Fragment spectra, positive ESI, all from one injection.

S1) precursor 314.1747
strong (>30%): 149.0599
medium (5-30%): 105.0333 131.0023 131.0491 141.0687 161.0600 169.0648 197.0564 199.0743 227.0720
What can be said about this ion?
Ion formula probably C19H24NO3+. Likely class: Benzodioxoles. This scan alone may not settle the call. It comes off at 391 s.
Annotated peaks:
105.0333 C7H5O+
131.0491 C9H7O+
149.0599 C9H9O2+
161.0600 C10H9O2+
169.0648 C12H9O+
227.0720 C14H11O3+ (C5H13N lost)

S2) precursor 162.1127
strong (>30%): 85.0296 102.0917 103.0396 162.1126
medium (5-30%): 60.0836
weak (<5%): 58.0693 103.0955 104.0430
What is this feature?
Ion formula C7H16NO3+; adduct and structure open. Likely class: Organonitrogen compounds. This scan alone may not settle the call. It comes off at 15 s.
Annotated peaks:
85.0296 C4H5O2+ (C3H11NO lost)
102.0917 C5H12NO+ (C2H4O2 lost)
103.0396 C4H7O3+ (C3H9N lost)
162.1126 C7H16NO3+ (precursor)

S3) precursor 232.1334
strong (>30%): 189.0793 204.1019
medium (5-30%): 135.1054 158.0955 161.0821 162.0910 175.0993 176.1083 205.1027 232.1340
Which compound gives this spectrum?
C14H18NO2+; most likely C14H17NO2 as [M+H]+. No structure assigned. It comes off at 316 s.
Annotated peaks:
162.0910 C10H12NO+ (C4H6O lost)
175.0993 C11H13NO+•
176.1083 C11H14NO+ (C3H4O lost)
189.0793 C11H11NO2+•
204.1019 C12H14NO2+ (C2H4 lost)
232.1340 C14H18NO2+ (precursor)
Structure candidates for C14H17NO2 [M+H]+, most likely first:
0.17 6-ethoxy-2,2,4-trimethylquinolin-8-one, CCOC1=CC(=O)C2=NC(C)(C)C=C(C)C2=C1
0.83 not listed

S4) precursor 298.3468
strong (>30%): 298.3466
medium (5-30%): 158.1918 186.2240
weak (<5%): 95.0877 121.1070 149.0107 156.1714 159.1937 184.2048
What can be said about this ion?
Ion formula probably C20H44N+. This spectrum alone may not be enough to confirm it. It comes off at 441 s.

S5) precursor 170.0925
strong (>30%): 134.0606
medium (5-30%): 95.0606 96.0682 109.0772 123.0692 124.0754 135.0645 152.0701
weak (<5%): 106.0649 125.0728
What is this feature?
C7H12N3O2+; most likely C7H11N3O2 as [M+H]+. No structure assigned. Some main peaks are unassigned, so the spectrum may be mixed. It comes off at 21 s.

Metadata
Source given for the study: food metagenome
MS platform: maXis
Preparation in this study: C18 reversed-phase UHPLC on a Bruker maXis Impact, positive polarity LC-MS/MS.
Method: maXis Impact C18 RP-UHPLC positive mode
Setting: food
Material: beef (fat mid region of END CUT 2)
Data set: GFOP CMI workshop test data
Tags: CMI workshop
